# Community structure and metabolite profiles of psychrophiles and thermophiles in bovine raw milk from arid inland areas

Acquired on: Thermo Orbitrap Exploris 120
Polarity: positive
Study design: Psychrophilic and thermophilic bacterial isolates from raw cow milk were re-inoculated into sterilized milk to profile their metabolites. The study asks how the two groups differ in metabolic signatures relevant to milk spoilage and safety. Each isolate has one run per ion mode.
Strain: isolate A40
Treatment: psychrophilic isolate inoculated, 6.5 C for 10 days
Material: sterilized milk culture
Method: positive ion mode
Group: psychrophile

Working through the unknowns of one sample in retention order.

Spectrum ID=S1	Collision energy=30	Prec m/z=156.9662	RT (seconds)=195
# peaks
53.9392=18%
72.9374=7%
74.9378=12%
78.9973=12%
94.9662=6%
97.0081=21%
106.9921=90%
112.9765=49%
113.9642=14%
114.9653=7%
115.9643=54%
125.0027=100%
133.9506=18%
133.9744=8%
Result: Likely inorganic or metal-containing ion. (p = 0.80)

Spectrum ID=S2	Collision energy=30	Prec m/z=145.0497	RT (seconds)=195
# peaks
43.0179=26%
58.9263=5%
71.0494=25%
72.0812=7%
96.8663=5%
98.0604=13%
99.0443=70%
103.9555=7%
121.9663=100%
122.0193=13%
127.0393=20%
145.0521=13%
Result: Composition C6H9O4+; not identified further. (p = 0.99).
Annotated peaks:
- 43.0179 = C2H3O+
- 71.0494 = C4H7O+
- 99.0443 = C5H7O2+
- 127.0393 = C6H7O3+

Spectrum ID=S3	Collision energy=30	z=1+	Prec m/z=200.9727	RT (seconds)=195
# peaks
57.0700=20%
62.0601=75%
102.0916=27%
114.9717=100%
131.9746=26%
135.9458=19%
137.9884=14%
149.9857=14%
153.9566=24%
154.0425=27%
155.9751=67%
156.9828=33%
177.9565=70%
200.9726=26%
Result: Likely inorganic or metal-containing ion. (p = 0.80)

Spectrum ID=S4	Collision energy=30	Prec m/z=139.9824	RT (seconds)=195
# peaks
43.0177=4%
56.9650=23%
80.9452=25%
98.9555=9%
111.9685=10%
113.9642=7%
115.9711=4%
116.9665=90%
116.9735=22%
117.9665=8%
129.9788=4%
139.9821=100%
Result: Likely inorganic or metal-containing ion. (p = 0.80)

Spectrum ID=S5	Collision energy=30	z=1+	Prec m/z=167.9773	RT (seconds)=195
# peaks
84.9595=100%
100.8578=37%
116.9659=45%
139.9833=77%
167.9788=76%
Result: Likely inorganic or metal-containing ion. (p = 0.80)

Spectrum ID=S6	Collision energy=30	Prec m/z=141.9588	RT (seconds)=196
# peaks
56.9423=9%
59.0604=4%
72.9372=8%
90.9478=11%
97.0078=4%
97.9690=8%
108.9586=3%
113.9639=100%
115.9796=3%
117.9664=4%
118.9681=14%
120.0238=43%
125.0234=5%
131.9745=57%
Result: Likely inorganic or metal-containing ion. (p = 0.80)

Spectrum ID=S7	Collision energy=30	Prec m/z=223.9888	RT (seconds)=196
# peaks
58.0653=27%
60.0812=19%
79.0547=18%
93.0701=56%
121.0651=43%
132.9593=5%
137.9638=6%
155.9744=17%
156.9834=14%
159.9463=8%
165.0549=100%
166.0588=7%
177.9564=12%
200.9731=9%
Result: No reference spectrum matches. No formula scored well. The spectrum may be mixed.

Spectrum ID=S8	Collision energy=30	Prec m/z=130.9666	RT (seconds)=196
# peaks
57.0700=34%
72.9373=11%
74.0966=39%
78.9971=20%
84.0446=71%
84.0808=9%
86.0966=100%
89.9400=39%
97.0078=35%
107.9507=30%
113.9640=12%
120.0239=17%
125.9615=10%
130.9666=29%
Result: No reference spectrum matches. No formula scored well.

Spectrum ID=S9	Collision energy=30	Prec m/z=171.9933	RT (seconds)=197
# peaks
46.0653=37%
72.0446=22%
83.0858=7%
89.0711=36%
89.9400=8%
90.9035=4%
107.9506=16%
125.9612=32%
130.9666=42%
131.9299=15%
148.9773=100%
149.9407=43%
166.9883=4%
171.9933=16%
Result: Likely inorganic or metal-containing ion. (p = 0.80)

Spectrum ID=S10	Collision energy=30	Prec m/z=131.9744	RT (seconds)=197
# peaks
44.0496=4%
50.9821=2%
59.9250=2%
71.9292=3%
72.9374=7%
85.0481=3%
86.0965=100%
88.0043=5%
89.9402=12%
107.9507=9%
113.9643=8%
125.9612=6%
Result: Reads as iron adduct ion (FeC2H6NO2+). A better scan would help confirm this. (p = 0.95) The spectrum may be mixed.

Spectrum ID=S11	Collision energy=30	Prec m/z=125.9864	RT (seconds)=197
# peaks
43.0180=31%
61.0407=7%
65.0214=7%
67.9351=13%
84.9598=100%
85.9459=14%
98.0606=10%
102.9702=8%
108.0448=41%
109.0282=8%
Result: Likely inorganic or metal-containing ion. (p = 0.80)

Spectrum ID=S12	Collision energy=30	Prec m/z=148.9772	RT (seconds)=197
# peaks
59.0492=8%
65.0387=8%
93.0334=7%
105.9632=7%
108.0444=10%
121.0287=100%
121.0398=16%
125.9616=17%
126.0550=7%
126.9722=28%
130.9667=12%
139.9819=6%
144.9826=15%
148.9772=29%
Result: Reads as iron adduct ion (FeC3H6N2Na+). A better scan would help confirm this. (p = 0.94) The spectrum may be mixed.

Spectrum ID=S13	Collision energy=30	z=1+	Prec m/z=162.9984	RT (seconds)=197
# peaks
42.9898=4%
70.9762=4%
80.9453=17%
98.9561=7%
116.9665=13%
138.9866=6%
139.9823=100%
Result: Likely inorganic or metal-containing ion. (p = 0.80)

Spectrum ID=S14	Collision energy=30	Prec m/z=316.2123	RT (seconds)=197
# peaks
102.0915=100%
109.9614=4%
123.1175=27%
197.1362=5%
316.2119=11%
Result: Best ion formula, uncertain: C16H30NO5+. (p = 0.89).
Annotated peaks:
- 102.0915 = C5H12NO+
- 123.1175 = C9H15+
- 316.2119 = C16H30NO5+ (precursor)

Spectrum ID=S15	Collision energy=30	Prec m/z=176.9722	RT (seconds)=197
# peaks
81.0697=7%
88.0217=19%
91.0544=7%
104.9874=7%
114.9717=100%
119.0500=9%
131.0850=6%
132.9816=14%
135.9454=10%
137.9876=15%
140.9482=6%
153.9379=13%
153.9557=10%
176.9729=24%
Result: Likely inorganic or metal-containing ion. (p = 0.80)

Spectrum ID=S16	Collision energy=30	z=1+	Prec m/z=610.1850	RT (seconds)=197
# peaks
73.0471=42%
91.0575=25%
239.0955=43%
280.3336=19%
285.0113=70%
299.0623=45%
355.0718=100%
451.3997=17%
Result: Likely siloxane background ion. (p = 0.95)

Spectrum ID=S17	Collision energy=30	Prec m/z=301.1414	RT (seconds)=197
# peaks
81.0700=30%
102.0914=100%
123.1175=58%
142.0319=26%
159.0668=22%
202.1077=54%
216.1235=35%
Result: Composition C16H22NaO4+; not identified further. This ion alone may not settle the call. Some main peaks are unassigned, so the spectrum may be mixed.

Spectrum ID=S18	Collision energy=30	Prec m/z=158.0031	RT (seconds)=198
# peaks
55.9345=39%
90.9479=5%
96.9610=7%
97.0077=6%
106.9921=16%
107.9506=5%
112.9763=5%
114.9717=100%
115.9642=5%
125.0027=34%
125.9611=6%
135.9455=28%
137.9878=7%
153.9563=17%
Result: Likely inorganic or metal-containing ion. (p = 0.80)

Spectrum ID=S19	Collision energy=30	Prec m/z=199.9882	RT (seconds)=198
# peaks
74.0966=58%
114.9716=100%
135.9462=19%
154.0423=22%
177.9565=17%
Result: Likely inorganic or metal-containing ion. (p = 0.80)

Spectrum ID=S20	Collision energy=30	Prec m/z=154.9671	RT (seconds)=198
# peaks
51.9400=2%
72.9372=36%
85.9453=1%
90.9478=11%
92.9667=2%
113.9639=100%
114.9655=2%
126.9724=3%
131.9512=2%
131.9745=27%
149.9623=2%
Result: Likely inorganic or metal-containing ion. (p = 0.80) The spectrum may be mixed.

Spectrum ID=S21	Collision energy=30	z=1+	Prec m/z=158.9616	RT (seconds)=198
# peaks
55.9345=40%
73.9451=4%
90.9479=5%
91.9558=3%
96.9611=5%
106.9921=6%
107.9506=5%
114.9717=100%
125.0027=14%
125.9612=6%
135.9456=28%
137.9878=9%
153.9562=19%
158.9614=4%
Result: Likely inorganic or metal-containing ion. (p = 0.80)

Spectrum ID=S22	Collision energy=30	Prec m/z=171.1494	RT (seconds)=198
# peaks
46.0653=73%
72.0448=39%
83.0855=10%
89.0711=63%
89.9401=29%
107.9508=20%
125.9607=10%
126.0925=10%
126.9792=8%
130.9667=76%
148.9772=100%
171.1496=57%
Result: Best ion formula, uncertain: C9H19N2O+.

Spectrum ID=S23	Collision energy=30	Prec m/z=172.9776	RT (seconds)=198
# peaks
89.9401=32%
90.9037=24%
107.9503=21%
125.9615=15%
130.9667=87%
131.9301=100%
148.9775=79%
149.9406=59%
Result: Likely inorganic or metal-containing ion. (p = 0.80) The spectrum may be mixed.

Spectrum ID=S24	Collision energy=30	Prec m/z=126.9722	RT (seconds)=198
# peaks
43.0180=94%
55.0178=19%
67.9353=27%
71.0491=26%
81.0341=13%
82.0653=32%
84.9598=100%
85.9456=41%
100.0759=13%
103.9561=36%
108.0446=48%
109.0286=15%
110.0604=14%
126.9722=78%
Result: Likely inorganic or metal-containing ion. (p = 0.80) The spectrum may be mixed.

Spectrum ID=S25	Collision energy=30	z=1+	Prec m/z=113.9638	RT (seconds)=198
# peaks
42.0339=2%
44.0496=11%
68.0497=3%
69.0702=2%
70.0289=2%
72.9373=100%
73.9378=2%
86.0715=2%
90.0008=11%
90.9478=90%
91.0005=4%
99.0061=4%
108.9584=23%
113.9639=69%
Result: Reads as iron adduct ion (FeC2H4NO+). (p = 0.97)

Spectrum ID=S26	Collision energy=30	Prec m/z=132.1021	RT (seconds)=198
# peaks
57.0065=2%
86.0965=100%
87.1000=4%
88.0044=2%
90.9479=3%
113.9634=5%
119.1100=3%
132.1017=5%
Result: [M+H]+ of C6H13NO2; a weak lead is Leucine, CC(C)CC(N)C(=O)O or something close to it. Class: Carboxylic acids and derivatives. A better scan would help confirm this. (p = 0.57) The spectrum may be mixed.
Possible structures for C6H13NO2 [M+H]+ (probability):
- Leucine, CC(C)CC(N)C(=O)O (57%)
- Isoleucine, CCC(C)C(N)C(=O)O (6%)
- not listed (37%)
Annotated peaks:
- 86.0965 = C5H12N+
- 132.1017 = C6H14NO2+ (precursor)

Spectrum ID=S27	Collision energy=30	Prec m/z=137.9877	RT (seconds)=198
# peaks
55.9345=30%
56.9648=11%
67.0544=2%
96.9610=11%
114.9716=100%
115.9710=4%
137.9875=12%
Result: Likely inorganic or metal-containing ion. (p = 0.80)

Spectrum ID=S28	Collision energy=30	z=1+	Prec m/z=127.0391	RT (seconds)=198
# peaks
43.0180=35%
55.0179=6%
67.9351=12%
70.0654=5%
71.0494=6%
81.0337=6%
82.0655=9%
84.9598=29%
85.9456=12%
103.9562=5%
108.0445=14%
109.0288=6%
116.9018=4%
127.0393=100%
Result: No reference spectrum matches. No formula scored well. Mass differences fit H2O to 109.0288, CH2O2 to 81.0337. By mass alone: 109.0288 C6H5O2+, 81.0337 C5H5O+, 71.0494 C4H7O+, 55.0179 C3H3O+, 43.0180 C2H3O+.

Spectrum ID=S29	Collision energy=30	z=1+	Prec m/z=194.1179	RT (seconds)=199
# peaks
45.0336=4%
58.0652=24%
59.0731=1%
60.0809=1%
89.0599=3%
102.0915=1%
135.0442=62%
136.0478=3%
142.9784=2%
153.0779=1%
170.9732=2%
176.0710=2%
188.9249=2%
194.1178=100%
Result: [M]+ of C11H16NO2; best candidate, uncertain: (4-carboxyphenyl)methyl-trimethylazanium, C[N+](C)(C)Cc1ccc(C(=O)O)cc1. (p = 0.56).
Possible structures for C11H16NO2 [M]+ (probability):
- (4-carboxyphenyl)methyl-trimethylazanium, C[N+](C)(C)Cc1ccc(C(=O)O)cc1 (56%)
- (3-carboxyphenyl)methyl-trimethylazanium, C[N+](C)(C)Cc1cccc(C(=O)O)c1 (6%)
- not listed (38%)
Annotated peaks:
- 45.0336 = C2H5O+
- 58.0652 = C3H8N+
- 135.0442 = C8H7O2+
- 194.1178 = C11H16NO2+ (precursor)
